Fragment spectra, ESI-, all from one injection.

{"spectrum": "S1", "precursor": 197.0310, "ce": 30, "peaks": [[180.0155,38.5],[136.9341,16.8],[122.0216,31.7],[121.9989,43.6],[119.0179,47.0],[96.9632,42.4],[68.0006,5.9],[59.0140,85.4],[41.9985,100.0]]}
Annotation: Precursor loses C2H5NO2 to 121.9989. By mass alone: 59.0140 C2H3O2-. Retention 143 s.

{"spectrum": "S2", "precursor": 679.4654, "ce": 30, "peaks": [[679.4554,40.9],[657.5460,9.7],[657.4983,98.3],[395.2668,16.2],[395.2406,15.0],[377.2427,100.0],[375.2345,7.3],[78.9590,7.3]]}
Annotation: Tentatively the lipid PA O-36:5 (C39H69O7P, [M-H]-). (p = 0.54). Retention 139 s.
Peaks: 78.9590 O3P-; 377.2427 C19H38O5P-; 395.2668 C23H40O3P-

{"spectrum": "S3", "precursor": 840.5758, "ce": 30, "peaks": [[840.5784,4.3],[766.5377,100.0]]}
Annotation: C46H83NO10P-; most likely C44H80NO8P as [M+CH3COO]-. No structure assigned. Likely class: Glycerophospholipids. This scan alone may not settle the call. (p = 0.80). Retention 138 s.

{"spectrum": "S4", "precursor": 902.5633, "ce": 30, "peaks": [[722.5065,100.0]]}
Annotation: Tentative composition C47H85NO13P-. This scan alone may not settle the call. Retention 138 s.

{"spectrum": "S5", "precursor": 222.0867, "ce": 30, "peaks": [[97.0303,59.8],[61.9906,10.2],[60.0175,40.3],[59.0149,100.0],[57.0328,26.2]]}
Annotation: Tentative composition C10H12N3O3-. This ion alone may not settle the call. (p = 0.82). Retention 141 s.
Peaks: 59.0149 C2H3O2-; 97.0303 C5H5O2-

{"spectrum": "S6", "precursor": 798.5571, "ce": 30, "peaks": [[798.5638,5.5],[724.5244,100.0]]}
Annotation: Tentative composition C42H82NNaO9P-. This ion alone may not settle the call. (p = 0.85). Retention 140 s.

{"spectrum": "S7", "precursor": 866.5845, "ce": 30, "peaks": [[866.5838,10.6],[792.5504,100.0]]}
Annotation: Tentative composition C48H83NO10P-. The selected precursor is its M+2 isotope peak. (p = 0.55). Retention 140 s.

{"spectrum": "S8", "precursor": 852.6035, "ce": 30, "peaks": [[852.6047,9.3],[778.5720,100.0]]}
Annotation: Probably PC O-38:6, C46H82NO7P, as [M+CH3COO]-. The selected precursor is its M+2 isotope peak. (p = 0.84). Retention 138 s.

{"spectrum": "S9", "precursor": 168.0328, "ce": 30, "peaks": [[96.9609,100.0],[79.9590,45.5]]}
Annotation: C4H10NO4S-; most likely C4H11NO4S as [M-H]-. No structure assigned. (p = 0.71). Retention 143 s.
Peaks: 96.9609 HO4S-

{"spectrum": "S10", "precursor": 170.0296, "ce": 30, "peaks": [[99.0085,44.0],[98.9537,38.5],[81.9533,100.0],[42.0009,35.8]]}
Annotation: Tentative composition C4H10NO4S-. The selected precursor is its M+2 isotope peak. Retention 143 s.

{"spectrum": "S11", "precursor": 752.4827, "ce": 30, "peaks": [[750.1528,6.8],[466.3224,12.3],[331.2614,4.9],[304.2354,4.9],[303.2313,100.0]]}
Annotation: Probably PS O-35:5, C41H72NO9P, as [M-H]-. (p = 0.74). Retention 141 s.
Peaks: 303.2313 C20H31O2-; 331.2614 C22H35O2-

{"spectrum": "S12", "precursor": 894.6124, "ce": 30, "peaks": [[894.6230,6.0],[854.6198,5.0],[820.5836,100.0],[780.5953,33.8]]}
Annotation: Probably PC 40:6, C48H84NO8P, as [M+CH3COO]-. The selected precursor is its M+2 isotope peak. (p = 0.77). Retention 137 s.

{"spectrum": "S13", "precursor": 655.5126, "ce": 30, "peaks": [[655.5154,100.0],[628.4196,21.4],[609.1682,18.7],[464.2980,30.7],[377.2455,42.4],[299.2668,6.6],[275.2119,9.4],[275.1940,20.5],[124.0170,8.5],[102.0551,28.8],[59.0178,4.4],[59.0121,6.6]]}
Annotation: By mass alone: 102.0551 C4H8NO2-, 59.0121 C2H3O2-. Retention 141 s.

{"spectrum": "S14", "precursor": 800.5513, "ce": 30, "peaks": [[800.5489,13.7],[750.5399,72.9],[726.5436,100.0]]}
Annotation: Probably PE O-40:5, C45H82NO7P, as [M+Na-2H]-. This ion alone may not settle the call. (p = 0.90). Retention 138 s.

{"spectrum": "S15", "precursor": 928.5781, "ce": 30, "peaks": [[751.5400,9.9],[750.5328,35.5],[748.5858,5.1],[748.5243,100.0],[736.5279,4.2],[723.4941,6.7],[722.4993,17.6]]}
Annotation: Tentative composition C50H88ClNO10P-. This ion alone may not settle the call. (p = 0.77). Retention 135 s.

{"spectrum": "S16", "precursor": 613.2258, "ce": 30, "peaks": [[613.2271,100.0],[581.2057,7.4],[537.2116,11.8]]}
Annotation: Tentative composition C32H37O12-. (p = 0.57). Retention 141 s.
Peaks: 537.2116 C30H33O9-; 581.2057 C31H33O11-; 613.2271 C32H37O12- precursor

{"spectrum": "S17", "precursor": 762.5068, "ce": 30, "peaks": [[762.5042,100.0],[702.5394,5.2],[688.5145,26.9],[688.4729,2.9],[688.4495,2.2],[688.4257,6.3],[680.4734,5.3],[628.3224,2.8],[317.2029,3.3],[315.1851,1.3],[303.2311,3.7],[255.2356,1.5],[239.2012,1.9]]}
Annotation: Tentative composition C43H73NO8P-. Retention 140 s.

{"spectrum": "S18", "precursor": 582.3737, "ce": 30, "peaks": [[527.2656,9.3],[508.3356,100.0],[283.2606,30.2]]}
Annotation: Probably LPC 18:0, C26H54NO7P, as [M+CH3COO]-. (p = 0.79). Retention 141 s.
Peaks: 283.2606 C18H35O2-; 508.3356 C25H51NO7P-

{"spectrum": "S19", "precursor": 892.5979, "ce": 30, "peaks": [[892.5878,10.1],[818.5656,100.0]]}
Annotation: Probably PC 40:6, C48H84NO8P, as [M+CH3COO]-. This scan alone may not settle the call. (p = 0.85). Retention 136 s.
Peaks: 818.5656 C47H81NO8P-

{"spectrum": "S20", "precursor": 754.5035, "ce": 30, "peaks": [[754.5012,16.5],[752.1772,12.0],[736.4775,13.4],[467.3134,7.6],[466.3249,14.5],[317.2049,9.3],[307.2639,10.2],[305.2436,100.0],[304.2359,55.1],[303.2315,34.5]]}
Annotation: Tentative composition C41H73NO9P-. This scan alone may not settle the call. Retention 139 s.

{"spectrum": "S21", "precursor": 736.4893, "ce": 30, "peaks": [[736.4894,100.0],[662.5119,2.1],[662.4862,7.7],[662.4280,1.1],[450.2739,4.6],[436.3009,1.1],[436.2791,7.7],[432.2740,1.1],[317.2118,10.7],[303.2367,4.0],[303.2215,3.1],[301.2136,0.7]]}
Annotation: C41H71NO8P-; most likely C41H72NO8P as [M-H]-. No structure assigned. (p = 0.74). Retention 142 s.
Peaks: 301.2136 C20H29O2-; 317.2118 C20H29O3-; 436.2791 C21H43NO6P-; 450.2739 C25H41NO4P-; 662.4862 C39H69NO5P-; 736.4894 C41H71NO8P- precursor

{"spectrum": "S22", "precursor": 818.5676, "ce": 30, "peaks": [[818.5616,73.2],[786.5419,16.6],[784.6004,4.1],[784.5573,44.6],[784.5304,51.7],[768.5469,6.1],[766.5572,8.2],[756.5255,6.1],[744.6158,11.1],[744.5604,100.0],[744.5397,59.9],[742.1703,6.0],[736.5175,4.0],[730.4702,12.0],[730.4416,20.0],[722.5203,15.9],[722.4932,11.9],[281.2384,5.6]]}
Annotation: The ion is C47H81NO8P-. This ion alone may not settle the call. Retention 138 s.

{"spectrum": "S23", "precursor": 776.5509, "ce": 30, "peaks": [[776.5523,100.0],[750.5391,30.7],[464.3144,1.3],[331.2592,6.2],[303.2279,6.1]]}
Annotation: Tentative composition C45H79NO7P-. This scan alone may not settle the call. (p = 0.71). Retention 135 s.
Peaks: 464.3144 C23H47NO6P-; 750.5391 C43H77NO7P-; 776.5523 C45H79NO7P- precursor

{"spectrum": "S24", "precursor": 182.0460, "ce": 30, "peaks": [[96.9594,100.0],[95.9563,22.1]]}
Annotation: Tentative composition C5H12NO4S-. (p = 0.68). Retention 142 s.
Peaks: 96.9594 HO4S-

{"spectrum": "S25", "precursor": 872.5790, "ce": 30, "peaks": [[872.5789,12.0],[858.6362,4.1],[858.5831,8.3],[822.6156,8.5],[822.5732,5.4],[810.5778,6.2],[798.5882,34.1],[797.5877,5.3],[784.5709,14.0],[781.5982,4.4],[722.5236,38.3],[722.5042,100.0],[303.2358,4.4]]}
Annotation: Tentative composition C48H84NNaO9P-. This ion alone may not settle the call. (p = 0.75). Retention 138 s.
Peaks: 303.2358 C20H31O2-; 872.5789 C48H84NNaO9P- precursor

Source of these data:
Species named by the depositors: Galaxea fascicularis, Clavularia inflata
Mass spectrometer: ABI Sciex 6600 TripleTOF
Method: HILIC, negative mode
Material: whole coral holobiont
Time: 72 h
Treatment: control (27 °C)
Dataset: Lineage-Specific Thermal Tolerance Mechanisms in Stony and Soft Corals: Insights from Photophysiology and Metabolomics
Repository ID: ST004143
